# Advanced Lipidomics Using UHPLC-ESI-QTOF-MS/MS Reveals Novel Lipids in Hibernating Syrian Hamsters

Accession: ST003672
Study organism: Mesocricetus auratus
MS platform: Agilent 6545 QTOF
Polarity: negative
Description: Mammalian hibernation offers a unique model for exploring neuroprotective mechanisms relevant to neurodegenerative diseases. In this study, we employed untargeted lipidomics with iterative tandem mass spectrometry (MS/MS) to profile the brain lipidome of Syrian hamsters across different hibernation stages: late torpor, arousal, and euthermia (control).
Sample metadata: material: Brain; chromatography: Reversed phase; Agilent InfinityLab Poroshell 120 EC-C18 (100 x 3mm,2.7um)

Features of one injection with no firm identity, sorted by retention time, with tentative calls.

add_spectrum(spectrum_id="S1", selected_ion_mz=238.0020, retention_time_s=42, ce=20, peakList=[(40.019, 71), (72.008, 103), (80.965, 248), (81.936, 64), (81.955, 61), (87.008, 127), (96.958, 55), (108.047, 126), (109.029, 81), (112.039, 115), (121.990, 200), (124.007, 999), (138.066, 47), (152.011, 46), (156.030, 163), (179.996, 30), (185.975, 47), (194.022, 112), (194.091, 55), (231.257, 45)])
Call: Tentative formulas, best first: C6H8NO7S- (71% of fragment height). If right, neutral C6H9NO7S, [M-H]-. If C6H8NO7S-: peaks explained: 156.030 C6H6NO4-, 124.007 C2H6NO3S-, 112.039 C5H6NO2-, 109.029 C6H5O2-, 108.047 C6H6NO-, 96.958 HO4S-, 87.008 C3H3O3-, 80.965 HO3S-, 72.008 C2H2NO2-, 40.019 C2H2N-.

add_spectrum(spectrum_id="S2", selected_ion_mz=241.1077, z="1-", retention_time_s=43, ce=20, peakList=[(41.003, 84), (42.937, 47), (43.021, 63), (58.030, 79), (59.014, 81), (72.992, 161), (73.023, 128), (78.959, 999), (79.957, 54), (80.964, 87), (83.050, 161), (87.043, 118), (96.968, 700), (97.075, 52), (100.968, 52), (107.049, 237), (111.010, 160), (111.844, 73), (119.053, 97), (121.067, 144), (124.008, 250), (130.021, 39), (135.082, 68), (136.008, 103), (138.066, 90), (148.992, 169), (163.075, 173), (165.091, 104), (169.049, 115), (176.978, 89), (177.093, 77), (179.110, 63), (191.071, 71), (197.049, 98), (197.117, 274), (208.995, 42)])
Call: No confident match or formula. The spectrum may be mixed.

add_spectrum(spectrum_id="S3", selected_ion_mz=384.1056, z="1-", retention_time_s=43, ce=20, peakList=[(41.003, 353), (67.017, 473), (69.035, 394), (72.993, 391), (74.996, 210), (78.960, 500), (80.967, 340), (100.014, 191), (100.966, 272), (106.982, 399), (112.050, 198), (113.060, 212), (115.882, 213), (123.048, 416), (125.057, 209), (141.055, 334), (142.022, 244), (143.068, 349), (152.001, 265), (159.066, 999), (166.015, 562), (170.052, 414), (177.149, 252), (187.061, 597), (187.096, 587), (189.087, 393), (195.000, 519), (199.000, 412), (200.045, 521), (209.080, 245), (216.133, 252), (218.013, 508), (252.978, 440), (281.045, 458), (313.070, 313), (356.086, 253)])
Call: No confident match or formula. The spectrum may be mixed.

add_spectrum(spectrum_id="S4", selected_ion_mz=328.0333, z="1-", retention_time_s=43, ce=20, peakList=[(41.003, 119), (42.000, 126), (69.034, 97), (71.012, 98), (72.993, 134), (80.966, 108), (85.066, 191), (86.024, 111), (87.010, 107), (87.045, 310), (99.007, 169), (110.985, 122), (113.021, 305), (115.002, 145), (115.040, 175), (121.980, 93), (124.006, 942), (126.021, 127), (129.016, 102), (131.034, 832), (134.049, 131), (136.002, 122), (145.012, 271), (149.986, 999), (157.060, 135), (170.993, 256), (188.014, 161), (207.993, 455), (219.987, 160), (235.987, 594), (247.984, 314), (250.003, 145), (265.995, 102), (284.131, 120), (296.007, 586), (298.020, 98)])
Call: Tentative formulas, best first: C11H11N3O7P- (100% of fragment height). Neutral losses: CH4O to 296.007.

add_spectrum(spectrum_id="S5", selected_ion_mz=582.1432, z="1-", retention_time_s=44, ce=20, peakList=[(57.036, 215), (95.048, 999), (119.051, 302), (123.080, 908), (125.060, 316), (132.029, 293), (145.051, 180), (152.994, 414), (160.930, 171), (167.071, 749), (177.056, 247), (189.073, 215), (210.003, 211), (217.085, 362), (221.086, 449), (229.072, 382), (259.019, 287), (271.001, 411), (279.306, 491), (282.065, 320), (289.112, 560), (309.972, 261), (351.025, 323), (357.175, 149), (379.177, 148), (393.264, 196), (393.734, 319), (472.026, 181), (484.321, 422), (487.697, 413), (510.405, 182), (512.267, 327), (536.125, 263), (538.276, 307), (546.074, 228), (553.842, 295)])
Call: Tentative formulas, best first: C32H24NO10- (63% of fragment height).

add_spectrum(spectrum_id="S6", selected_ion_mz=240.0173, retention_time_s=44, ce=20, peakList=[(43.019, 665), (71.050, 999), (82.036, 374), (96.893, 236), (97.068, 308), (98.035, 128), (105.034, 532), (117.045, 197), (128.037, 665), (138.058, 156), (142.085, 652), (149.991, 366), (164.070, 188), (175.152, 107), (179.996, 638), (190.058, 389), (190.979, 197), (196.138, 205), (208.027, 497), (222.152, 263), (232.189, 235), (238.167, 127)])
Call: Tentative formulas, best first: C9H7ClN3O3- (51% of fragment height). Neutral losses: C2H4O2 to 179.996. The spectrum may be mixed.

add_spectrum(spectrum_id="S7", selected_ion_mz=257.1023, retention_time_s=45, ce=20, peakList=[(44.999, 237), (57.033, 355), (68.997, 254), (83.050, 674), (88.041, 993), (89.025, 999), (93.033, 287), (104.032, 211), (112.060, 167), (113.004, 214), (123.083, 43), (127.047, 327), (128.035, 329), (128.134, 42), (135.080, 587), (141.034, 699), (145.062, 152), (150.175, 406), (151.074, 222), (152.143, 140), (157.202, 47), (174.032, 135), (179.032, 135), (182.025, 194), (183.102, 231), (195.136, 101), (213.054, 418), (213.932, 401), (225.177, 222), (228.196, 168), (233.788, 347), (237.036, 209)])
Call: No confident match or formula. The spectrum may be mixed.

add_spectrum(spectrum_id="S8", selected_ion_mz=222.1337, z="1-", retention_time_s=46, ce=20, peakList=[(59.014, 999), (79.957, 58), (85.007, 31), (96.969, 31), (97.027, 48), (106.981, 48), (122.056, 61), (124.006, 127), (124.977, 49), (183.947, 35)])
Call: Tentative formulas, best first: C9H20NO5- (34% of fragment height).

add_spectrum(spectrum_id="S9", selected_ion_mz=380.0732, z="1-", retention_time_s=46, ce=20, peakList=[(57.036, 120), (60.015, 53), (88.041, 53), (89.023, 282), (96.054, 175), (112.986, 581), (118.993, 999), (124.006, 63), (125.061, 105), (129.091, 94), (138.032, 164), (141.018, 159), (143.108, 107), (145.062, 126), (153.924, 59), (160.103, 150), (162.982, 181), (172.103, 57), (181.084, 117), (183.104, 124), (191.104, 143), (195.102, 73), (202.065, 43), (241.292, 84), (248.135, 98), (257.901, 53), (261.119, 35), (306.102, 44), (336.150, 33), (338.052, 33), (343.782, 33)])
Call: Not annotated.

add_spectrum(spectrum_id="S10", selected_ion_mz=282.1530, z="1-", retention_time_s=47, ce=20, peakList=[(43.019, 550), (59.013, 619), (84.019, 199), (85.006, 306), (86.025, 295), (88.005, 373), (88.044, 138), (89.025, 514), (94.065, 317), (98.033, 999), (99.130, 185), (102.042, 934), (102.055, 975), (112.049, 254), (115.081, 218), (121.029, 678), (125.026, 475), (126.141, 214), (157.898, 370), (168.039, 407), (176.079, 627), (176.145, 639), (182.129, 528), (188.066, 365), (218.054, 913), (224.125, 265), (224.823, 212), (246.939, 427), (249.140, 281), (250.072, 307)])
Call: No annotation.

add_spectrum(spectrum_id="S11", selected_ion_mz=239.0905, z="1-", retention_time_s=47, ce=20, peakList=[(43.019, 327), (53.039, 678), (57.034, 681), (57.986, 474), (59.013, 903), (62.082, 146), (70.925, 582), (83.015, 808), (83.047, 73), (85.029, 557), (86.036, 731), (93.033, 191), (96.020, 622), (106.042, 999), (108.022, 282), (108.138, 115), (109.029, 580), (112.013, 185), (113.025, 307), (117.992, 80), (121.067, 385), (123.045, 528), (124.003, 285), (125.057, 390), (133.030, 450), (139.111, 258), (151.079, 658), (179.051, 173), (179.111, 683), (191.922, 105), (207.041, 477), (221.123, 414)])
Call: Neutral losses: C6H10O4 to 93.033.

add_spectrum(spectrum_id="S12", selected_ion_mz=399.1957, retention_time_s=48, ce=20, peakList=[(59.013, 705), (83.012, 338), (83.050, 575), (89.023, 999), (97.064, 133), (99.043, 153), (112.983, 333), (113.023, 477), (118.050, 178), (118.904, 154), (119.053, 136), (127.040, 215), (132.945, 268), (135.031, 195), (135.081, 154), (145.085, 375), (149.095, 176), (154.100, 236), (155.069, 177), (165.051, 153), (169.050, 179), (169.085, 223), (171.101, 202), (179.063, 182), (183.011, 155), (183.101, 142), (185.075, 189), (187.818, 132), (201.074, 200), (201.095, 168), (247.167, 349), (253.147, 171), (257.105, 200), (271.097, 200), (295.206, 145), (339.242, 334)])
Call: No annotation.

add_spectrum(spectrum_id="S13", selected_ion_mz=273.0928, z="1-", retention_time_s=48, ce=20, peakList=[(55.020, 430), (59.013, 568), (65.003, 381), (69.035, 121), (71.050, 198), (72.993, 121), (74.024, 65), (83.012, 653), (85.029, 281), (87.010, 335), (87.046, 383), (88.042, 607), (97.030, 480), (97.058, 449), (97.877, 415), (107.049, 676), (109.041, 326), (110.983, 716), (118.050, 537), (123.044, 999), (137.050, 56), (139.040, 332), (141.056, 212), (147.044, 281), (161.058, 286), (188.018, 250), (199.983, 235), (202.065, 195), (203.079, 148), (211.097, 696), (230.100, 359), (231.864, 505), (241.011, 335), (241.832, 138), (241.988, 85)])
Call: No confident match or formula.

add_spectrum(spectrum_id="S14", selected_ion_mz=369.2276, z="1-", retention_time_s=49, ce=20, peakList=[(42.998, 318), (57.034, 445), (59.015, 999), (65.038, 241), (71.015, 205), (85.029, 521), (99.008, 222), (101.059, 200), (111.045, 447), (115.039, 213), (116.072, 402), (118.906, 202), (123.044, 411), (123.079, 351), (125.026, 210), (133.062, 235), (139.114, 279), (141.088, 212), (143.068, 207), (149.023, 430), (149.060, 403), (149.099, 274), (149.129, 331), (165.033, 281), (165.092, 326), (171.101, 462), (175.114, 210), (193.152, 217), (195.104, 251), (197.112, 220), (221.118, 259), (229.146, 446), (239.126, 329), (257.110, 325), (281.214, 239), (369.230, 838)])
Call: Not annotated.

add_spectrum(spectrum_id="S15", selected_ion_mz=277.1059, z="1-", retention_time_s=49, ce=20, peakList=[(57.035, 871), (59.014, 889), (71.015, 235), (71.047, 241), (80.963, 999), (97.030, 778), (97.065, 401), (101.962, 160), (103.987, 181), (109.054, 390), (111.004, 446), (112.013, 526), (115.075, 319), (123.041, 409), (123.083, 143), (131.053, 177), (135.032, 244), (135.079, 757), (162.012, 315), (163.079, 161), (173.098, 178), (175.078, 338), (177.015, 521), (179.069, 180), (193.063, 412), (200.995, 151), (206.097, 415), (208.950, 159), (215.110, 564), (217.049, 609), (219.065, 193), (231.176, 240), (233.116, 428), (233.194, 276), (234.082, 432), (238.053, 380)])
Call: Neutral losses: CO2 to 233.116.

add_spectrum(spectrum_id="S16", selected_ion_mz=235.0968, z="1-", retention_time_s=49, ce=20, peakList=[(44.997, 277, "CHO2-"), (57.034, 602, "C3H5O-"), (59.013, 999, "C2H3O2-"), (71.012, 251, "C3H3O2-"), (83.050, 257, "C5H7O-"), (93.033, 95, "C6H5O-"), (93.120, 86), (121.031, 85, "C7H5O2-"), (121.064, 328), (122.036, 51), (129.019, 40), (135.033, 83), (137.060, 161, "C8H9O2-"), (137.080, 139), (142.025, 105), (149.098, 168, "C10H13O-"), (153.131, 555), (153.159, 39), (163.079, 130), (173.098, 266, "C12H13O-"), (173.915, 83), (179.107, 132, "C11H15O2-"), (189.130, 463), (202.036, 175), (203.968, 215), (221.960, 133), (231.891, 91)])
Call: Best ion formula, uncertain: C13H15O4-. Estimated probability 0.57.
